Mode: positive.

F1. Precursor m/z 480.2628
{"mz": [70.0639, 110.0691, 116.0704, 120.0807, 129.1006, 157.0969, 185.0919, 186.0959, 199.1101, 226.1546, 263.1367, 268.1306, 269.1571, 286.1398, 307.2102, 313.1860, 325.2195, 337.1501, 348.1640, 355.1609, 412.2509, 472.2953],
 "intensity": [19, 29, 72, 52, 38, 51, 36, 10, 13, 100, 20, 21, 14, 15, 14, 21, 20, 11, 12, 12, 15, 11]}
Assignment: Fragments with one fitting formula: 120.0807 C8H10N+, 116.0704 C5H10NO2+. Possible markers: 120.0807 (phenylalanine immonium). No formula scored well. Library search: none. Retention time: 3.1 min.

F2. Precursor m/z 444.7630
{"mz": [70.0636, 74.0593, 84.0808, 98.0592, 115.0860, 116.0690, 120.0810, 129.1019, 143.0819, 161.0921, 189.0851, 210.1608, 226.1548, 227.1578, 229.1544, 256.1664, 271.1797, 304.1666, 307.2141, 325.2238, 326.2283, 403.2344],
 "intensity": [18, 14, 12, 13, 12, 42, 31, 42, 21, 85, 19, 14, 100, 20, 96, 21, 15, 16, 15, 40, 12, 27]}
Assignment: Fragments with one fitting formula: 129.1019 C6H13N2O+, 120.0810 C8H10N+, 115.0860 C5H11N2O+, 84.0808 C5H10N+, 74.0593 C3H8NO+. Possible markers: 120.0810 (phenylalanine immonium). No formula scored well. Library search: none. Retention time: 3.5 min.

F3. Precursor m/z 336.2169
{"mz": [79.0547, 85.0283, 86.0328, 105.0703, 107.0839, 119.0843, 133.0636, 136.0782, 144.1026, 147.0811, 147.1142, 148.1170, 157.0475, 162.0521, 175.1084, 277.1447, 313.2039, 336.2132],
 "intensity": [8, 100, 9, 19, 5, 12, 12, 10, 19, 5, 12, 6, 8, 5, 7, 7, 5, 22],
 "annotation": ["C6H7+", "C4H5O2+", "", "C8H9+", "", "C9H11+", "C9H9O+", "", "", "", "", "", "", "", "", "", "", "C19H30NO4+ (precursor)"]}
Assignment: Ion formula C19H30NO4+; adduct and structure open. Likely class: Fatty Acyls. This scan alone may not settle the call. Retention time: 4.2 min.

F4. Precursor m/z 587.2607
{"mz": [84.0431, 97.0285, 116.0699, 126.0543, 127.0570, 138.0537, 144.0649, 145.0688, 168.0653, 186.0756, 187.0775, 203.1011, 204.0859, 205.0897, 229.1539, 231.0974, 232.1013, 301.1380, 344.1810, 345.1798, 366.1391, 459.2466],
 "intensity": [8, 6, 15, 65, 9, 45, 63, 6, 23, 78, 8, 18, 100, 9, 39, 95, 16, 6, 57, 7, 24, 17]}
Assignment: Fragments with one fitting formula: 168.0653 C8H10NO3+, 144.0649 C6H10NO3+, 116.0699 C5H10NO2+, 97.0285 C5H5O2+. No formula scored well. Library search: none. Retention time: 2.4 min.

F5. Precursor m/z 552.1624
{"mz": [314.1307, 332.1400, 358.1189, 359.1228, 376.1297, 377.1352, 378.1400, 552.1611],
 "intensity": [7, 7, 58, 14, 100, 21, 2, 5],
 "annotation": ["", "C17H19FN3O3+", "", "", "C18H19FN3O5+", "", "", "C24H27FN3O11+ (precursor)"]}
Assignment: Best ion formula, uncertain: C24H27FN3O11+. Retention time: 3.7 min.

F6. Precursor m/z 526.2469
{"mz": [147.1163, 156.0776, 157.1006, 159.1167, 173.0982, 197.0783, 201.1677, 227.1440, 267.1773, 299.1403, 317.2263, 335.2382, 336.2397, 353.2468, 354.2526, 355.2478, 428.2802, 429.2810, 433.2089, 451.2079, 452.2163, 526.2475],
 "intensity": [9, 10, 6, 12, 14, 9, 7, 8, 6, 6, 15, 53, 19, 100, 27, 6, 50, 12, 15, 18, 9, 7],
 "annotation": ["C11H15+", "", "C12H13+", "C12H15+", "C9H17OS+", "", "", "", "C16H27OS+", "", "C24H29+", "C21H35OS+", "", "C24H33O2+", "", "C20H35O5+", "", "", "C23H31NO7+•", "", "", "C26H40NO8S+ (precursor)"]}
Assignment: Best ion formula, uncertain: C26H40NO8S+. Likely class: Steroids and steroid derivatives. Retention time: 4.3 min.
Possible structures (probability): Glycocholenate sulfate, CC(C=CC(=O)NCC(=O)O)C1CCC2C3C(O)CC4CC(OS(=O)(=O)O)CCC4(C)C3CC(O)C12C as [M+H-H2O]+ (15%); CC(CCC(=O)NCC(=O)O)C1CCC2C3C(=O)C=C4CC(OS(=O)(=O)O)CCC4(C)C3CCC12C as [M+H]+ (14%); other (71%)

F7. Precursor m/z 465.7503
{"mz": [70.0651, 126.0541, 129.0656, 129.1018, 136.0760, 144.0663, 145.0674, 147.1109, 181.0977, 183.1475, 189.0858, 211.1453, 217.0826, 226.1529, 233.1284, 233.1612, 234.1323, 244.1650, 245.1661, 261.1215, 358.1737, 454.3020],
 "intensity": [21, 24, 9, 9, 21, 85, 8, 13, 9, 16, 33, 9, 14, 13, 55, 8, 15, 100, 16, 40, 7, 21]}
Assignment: Fragments with one fitting formula: 129.1018 C6H13N2O+, 129.0656 C5H9N2O2+, 70.0651 C4H8N+. Possible markers: 70.0651 (proline immonium). No formula scored well. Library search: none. Retention time: 3.0 min.

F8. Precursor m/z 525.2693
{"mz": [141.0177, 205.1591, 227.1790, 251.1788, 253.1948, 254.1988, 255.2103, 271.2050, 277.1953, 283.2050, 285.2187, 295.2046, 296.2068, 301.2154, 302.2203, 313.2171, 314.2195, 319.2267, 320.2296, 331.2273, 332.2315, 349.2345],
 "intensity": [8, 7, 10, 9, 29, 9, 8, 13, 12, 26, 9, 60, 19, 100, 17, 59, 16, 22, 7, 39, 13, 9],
 "annotation": ["C6H5O4+", "", "C17H23+", "C19H23+", "C19H25+", "", "C19H27+", "C19H27O+", "C21H25+", "C20H27O+", "", "C21H27O+", "", "C20H29O2+", "", "", "", "C20H31O3+", "", "", "", "C21H33O4+"]}
Assignment: Likely formula C27H40O10 ([M+H]+, ion C27H41O10+). Likely class: Steroids and steroid derivatives. Retention time: 4.0 min.
Possible structures for C27H40O10 [M+H]+ (probability): CC12CC(=O)C3C(CCC4CC(O)CCC43C)C1CCC2C(=O)COC1OC(C(=O)O)C(O)C(O)C1O (8%); CC12CC(=O)C3C(CCC4CC(OC5OC(C(=O)O)C(O)C(O)C5O)CCC43C)C1CCC2C(=O)CO (7%); CC12CCC(=O)CC1CCC1C2CCC2(C)C1CCC2(O)C(=O)COC1OC(C(=O)O)C(O)C(O)C1O (in silico) (3%); other (82%)

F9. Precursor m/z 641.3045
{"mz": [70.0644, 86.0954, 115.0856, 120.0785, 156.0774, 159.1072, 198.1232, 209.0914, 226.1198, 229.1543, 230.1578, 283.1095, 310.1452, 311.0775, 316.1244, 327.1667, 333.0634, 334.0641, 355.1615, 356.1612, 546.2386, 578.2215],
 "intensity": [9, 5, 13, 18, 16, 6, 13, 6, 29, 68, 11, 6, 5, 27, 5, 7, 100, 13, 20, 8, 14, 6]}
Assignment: Fragments with one fitting formula: 115.0856 C5H11N2O+, 70.0644 C4H8N+. Ranked ion formulas (unconfirmed): C32H46N2NaO10+ (88% of fragment height). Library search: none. Retention time: 3.8 min.

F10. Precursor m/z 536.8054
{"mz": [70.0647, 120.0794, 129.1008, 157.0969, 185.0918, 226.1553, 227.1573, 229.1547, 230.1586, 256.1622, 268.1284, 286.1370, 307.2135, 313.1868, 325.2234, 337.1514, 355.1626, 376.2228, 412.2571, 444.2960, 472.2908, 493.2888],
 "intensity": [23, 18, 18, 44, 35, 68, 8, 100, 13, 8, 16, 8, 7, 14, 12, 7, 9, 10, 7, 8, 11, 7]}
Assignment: Fragments with one fitting formula: 157.0969 C7H13N2O2+, 70.0647 C4H8N+. Possible markers: 70.0647 (proline immonium). No formula scored well. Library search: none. Retention time: 3.5 min.

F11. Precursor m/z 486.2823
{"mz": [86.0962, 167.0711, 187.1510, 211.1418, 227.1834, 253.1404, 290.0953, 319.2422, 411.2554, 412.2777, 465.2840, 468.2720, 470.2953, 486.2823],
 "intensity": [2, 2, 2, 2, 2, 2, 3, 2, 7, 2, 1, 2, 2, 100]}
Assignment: Best ion formula, uncertain: C26H41NNaO6+. Retention time: 4.4 min.

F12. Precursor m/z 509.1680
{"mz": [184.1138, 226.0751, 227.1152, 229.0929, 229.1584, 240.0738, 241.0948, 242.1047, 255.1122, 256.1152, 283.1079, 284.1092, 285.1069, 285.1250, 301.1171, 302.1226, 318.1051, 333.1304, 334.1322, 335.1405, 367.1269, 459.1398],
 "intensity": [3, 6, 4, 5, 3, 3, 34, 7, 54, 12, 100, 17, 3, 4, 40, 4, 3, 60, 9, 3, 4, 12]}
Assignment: Ranked ion formulas (unconfirmed): C23H30N2O9P+ (100% of fragment height). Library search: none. Retention time: 3.6 min.

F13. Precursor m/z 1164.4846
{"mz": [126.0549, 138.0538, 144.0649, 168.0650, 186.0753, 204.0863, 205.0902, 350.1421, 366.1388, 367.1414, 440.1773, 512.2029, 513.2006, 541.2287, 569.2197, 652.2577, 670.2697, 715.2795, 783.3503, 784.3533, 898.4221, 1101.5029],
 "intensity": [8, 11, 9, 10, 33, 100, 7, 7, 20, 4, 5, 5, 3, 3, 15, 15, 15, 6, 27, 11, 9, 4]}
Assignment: Fragments with one fitting formula: 168.0650 C8H10NO3+, 144.0649 C6H10NO3+, 126.0549 C6H8NO2+. No formula scored well. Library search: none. Retention time: 2.7 min.

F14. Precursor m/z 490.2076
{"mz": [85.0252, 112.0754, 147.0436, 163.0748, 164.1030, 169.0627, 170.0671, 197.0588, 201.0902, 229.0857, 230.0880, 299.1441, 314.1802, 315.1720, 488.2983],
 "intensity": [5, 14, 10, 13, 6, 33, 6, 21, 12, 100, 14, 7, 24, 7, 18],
 "annotation": ["", "C6H10NO+", "C9H7O2+", "C10H11O2+", "", "", "", "C13H9O2+", "C13H13O2+", "C14H13O3+", "", "", "", "C23H23O+", ""]}
Assignment: Likely formula C25H31NO9 ([M+H]+, ion C25H32NO9+). Retention time: 4.3 min.
Possible structures for C25H31NO9 [M+H]+ (probability): COc1cc(C=CC=CC=CC(=O)N2CCCCC2)ccc1OC1OC(C(=O)O)C(O)C(O)C1O (in silico) (15%); other (85%)

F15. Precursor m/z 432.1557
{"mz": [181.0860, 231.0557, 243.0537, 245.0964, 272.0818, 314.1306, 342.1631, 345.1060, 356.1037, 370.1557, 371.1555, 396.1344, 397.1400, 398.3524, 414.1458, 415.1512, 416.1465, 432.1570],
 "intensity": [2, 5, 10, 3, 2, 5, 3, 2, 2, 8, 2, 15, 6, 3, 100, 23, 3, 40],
 "annotation": ["", "C12H8FN2O2+", "C10H10FNO5+•", "", "", "", "", "", "", "C20H21FN3O3+ (CH2O3 lost)", "", "C21H19FN3O4+ (2 H2O lost)", "", "", "C21H21FN3O5+ (H2O lost)", "", "", "C21H23FN3O6+ (precursor)"]}
Assignment: [M+H]+ of C21H22FN3O6; best candidate, uncertain: O=C(O)CCC(=O)N1CCN(c2cc3c(cc2F)c(=O)c(C(=O)O)cn3C2CC2)CC1. Likely class: Quinolines and derivatives. Retention time: 4.0 min.
Possible structures for C21H22FN3O6 [M+H]+ (probability): O=C(O)CCC(=O)N1CCN(c2cc3c(cc2F)c(=O)c(C(=O)O)cn3C2CC2)CC1 (68%); other (32%)

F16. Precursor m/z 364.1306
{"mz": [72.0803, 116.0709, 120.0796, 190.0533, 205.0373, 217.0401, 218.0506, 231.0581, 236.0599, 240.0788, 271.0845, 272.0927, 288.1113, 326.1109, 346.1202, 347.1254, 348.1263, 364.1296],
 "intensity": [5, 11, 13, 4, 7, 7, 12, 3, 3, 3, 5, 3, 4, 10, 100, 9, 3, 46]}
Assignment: Likely formula C17H18FN3O5 ([M+H]+, ion C17H19FN3O5+). Retention time: 2.8 min.

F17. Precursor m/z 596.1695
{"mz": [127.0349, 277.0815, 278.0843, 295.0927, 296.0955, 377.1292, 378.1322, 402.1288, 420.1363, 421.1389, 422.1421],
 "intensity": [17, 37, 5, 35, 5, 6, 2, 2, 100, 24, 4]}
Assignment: Likely formula C26H27F2N3O11 ([M+H]+, ion C26H28F2N3O11+). Retention time: 3.6 min.
Possible structures for C26H27F2N3O11 [M+H]+ (probability): CC1CCOC2Cn3cc(C(=O)NCc4ccc(F)cc4F)c(=O)c(OC4OC(C(=O)O)C(O)C(O)C4O)c3C(=O)N12 (44%); other (56%)

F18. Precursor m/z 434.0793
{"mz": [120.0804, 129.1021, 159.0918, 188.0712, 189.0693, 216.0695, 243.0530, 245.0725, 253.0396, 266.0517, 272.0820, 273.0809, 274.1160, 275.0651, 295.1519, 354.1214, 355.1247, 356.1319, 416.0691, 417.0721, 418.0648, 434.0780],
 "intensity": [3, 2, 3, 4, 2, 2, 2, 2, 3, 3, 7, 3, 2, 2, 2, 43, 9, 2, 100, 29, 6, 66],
 "annotation": ["", "", "", "", "", "", "", "", "", "", "", "", "", "", "", "C17H18FN3NaO3+ (SO3 lost)", "", "", "C17H16FN3NaO5S+ (H2O lost)", "", "", "C17H18FN3NaO6S+ (precursor)"]}
Assignment: Likely sulfociprofloxacin, O=C(O)c1cn(C2CC2)c2cc(N3CCN(S(=O)(=O)O)CC3)c(F)cc2c1=O (C17H18FN3O6S, [M+Na]+). This ion alone may not settle the call. Retention time: 3.4 min.

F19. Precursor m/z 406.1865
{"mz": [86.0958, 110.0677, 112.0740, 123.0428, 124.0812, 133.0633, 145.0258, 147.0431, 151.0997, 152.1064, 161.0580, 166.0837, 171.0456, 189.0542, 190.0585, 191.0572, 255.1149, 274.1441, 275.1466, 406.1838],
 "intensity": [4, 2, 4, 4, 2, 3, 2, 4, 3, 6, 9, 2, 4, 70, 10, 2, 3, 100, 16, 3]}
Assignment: Mass differences fit C5H8O4 to 274.1441. Fragments with one fitting formula: 152.1064 C9H14NO+. No formula scored well. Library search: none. Retention time: 3.7 min.

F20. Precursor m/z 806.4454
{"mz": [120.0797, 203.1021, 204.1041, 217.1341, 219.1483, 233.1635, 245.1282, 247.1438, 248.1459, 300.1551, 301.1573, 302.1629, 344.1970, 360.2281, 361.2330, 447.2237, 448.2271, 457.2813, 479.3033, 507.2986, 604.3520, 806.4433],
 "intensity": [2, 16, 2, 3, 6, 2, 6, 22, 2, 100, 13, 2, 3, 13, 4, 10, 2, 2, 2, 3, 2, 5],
 "annotation": ["", "C8H15N2O4+", "", "", "C13H19N2O+", "", "C14H17N2O2+", "C14H19N2O2+", "", "", "", "", "", "", "", "", "", "", "", "", "", "C42H60N7O9+ (precursor)"]}
Assignment: Likely formula C42H59N7O9 ([M+H]+, ion C42H60N7O9+). Likely class: Polypeptides. This scan alone may not settle the call. Retention time: 3.9 min.

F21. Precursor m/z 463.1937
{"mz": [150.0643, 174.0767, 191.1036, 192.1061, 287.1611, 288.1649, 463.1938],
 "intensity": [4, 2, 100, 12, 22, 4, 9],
 "annotation": ["", "", "C8H11N6+", "", "C14H19N6O+", "", "C20H27N6O7+ (precursor)"]}
Assignment: [M+H]+ of C20H26N6O7; a weak lead is abacavir 5'-glucuronide, Nc1nc(NC2CC2)c2ncn(C3C=CC(COC4OC(C(=O)O)C(O)C(O)C4O)C3)c2n1 or something close to it. Likely class: Purine nucleosides. Retention time: 2.1 min.
Possible structures for C20H26N6O7 [M+H]+ (probability): abacavir 5'-glucuronide, Nc1nc(NC2CC2)c2ncn(C3C=CC(COC4OC(C(=O)O)C(O)C(O)C4O)C3)c2n1 (70%); O=C(O)C1OC(Nc2nc(NC3CC3)c3ncn(C4C=CC(CO)C4)c3n2)C(O)C(O)C1O (3%); other (27%)

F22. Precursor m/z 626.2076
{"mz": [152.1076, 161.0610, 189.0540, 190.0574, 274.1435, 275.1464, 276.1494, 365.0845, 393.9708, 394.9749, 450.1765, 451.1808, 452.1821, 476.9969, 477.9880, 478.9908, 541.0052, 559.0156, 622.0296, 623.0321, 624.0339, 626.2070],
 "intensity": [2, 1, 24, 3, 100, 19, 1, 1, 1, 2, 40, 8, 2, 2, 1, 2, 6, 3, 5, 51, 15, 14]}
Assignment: Likely formula C28H35NO15 ([M+H]+, ion C28H36NO15+). Retention time: 3.4 min.

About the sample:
Source: Homo sapiens
Mass spectrometer: maXis
Preparation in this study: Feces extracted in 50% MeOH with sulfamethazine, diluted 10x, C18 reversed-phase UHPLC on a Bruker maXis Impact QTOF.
Sample metadata: method: C18 RP-UHPLC, Bruker maXis Impact; extract: 50% methanol; clinical group: HIV infection with opioid and methamphetamine addiction; treatment: no buffer; material: feces
Project: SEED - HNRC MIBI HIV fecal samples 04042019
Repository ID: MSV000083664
